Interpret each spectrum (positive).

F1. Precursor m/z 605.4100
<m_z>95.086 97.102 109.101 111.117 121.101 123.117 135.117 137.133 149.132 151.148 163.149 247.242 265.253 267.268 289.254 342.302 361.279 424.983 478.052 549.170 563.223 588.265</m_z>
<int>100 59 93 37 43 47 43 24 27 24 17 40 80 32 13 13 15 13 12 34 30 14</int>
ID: Low-mass fragments fit 163.149 C12H19+, 151.148 C11H19+, 149.132 C11H17+, 137.133 C10H17+, 135.117 C10H15+, 123.117 C9H15+, 121.101 C9H13+, 111.117 C8H15+, 109.101 C8H13+, 97.102 C7H13+, 95.086 C7H11+. Candidate ion formulas, none certain: C32H61O8S+ (score 0.16, explains 84%). Retention time: 12.8 min.

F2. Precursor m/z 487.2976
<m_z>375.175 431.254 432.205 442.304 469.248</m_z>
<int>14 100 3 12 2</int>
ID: Best ion formula, uncertain: C29H44O4P+. This scan alone may not settle the call. Retention time: 14.8 min.

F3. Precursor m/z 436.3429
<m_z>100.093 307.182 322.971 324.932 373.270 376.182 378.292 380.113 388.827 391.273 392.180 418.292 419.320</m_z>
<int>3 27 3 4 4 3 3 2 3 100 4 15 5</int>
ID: Candidate ion formulas, none certain: C26H46NO4+ (score 0.09, explains 25%). Retention time: 16.8 min.

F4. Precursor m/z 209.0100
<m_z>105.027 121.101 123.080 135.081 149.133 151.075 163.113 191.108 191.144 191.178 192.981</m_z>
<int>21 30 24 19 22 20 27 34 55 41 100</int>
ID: No confident match or formula. Retention time: 24.0 min.

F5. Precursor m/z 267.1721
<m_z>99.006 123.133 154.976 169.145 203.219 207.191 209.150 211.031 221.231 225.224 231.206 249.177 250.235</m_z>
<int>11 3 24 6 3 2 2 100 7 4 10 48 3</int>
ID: Composition C12H28O4P+; not identified further. This scan alone may not settle the call. Much of the strong signal is not assigned to this ion. Retention time: 13.1 min.

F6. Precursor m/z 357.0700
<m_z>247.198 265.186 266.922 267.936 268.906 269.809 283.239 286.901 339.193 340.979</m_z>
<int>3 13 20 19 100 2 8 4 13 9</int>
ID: Likely inorganic or metal-containing ion. Retention time: 23.8 min.

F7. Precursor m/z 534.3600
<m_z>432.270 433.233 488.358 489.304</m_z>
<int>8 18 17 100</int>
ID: Precursor loses C2H7N to 489.304. Candidate ion formulas, none certain: C31H52NO4S+ (score 0.13, explains 66%). Retention time: 10.4 min.

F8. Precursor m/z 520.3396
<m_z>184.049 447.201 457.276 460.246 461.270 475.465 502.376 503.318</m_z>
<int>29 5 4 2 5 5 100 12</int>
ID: Composition C26H51NO7P+; not identified further. This scan alone may not settle the call. Much of the strong signal is not assigned to this ion. Retention time: 16.6 min.

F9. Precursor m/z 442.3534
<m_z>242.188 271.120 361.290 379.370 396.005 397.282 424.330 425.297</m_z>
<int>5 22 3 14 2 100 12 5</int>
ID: Best ion formula, uncertain: C25H48NO5+. This scan alone may not settle the call. Retention time: 16.3 min.

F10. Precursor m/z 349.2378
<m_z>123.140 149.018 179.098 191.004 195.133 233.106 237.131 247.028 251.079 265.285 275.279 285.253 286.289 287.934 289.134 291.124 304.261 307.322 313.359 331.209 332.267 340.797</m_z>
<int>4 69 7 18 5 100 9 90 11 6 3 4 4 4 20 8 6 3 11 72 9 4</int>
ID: Composition C21H33O4+; not identified further. This scan alone may not settle the call. Much of the strong signal is not assigned to this ion. Retention time: 23.3 min.

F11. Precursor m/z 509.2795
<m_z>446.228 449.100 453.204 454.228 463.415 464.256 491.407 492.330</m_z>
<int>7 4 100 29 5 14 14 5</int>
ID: Best ion formula, uncertain: C29H43NaO4P+. This ion alone may not settle the call. Retention time: 13.8 min.

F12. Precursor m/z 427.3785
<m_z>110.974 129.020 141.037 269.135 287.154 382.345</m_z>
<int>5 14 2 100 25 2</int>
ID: Composition C26H51O4+; not identified further. This scan alone may not settle the call. Much of the strong signal is not assigned to this ion. Retention time: 1.8 min.

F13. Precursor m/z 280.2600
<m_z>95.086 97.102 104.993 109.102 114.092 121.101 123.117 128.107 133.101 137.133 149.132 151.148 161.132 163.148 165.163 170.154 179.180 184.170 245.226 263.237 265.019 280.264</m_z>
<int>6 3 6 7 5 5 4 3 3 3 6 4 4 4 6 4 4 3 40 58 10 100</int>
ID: No annotation. Retention time: 20.4 min.

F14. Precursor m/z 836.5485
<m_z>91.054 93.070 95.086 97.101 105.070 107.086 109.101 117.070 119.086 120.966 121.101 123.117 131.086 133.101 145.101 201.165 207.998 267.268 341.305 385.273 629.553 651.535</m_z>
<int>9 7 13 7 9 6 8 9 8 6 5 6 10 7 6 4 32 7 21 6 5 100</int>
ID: Low-mass fragments fit 145.101 C11H13+, 133.101 C10H13+, 131.086 C10H11+, 123.117 C9H15+, 119.086 C9H11+, 117.070 C9H9+, 109.101 C8H13+, 107.086 C8H11+, 105.070 C8H9+, 97.101 C7H13+, 95.086 C7H11+, 93.070 C7H9+, 91.054 C7H7+. Retention time: 15.8 min.

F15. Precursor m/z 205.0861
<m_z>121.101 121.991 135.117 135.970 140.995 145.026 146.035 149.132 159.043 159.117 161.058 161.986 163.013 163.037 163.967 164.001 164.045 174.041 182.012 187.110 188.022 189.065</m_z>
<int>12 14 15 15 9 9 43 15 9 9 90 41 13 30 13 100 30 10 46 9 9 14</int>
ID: No annotation. Retention time: 13.1 min.

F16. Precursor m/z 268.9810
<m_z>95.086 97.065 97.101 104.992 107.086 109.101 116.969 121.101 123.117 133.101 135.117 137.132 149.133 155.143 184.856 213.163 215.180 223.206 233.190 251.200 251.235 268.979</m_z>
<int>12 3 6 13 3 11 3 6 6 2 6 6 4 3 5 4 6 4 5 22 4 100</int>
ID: Unknown. Retention time: 24.7 min.

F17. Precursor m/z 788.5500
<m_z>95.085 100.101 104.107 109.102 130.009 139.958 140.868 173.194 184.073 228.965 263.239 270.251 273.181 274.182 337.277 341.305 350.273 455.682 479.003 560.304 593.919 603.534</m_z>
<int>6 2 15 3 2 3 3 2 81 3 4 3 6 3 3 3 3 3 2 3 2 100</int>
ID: Low-mass fragments fit 104.107 C5H14NO+, 95.085 C7H11+. Retention time: 18.7 min.

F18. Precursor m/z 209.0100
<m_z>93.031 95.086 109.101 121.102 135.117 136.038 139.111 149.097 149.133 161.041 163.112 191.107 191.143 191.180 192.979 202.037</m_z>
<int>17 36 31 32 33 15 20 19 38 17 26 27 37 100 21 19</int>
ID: No annotation. Retention time: 15.2 min.

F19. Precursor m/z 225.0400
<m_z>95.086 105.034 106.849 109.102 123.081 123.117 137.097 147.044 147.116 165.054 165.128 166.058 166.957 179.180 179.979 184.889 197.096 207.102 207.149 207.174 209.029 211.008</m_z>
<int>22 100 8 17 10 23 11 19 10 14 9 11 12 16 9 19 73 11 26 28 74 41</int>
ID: Not annotated. Retention time: 10.4 min.

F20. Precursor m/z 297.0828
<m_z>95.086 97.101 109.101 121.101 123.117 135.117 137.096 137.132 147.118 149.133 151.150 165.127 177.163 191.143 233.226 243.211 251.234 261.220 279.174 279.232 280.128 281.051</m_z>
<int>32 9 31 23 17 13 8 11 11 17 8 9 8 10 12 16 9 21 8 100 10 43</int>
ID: Low-mass fragments fit 95.086 C7H11+. Retention time: 10.2 min.

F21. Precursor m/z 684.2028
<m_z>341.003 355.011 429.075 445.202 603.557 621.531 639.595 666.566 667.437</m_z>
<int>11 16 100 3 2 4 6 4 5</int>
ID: Likely siloxane background ion. This scan alone may not settle the call. Retention time: 23.3 min.

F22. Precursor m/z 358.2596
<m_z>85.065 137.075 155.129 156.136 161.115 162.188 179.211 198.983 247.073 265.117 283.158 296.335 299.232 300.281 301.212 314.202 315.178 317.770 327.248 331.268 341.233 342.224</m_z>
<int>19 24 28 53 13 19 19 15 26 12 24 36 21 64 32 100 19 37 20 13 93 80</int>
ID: Precursor loses NH3 to 341.233. Low-mass fragments fit 155.129 C7H15N4+, 85.065 C5H9O+. Retention time: 5.4 min.

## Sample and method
Species: Mus musculus
Acquired on: LTQ Orbitrap Velos
Preparation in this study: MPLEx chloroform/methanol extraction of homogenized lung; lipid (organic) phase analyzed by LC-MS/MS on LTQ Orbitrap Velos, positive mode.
This injection: material: lung; method: lipidomics LC-MS/MS positive mode, LTQ Orbitrap Velos; treatment: mock infection (PBS); time: 2 days
Project: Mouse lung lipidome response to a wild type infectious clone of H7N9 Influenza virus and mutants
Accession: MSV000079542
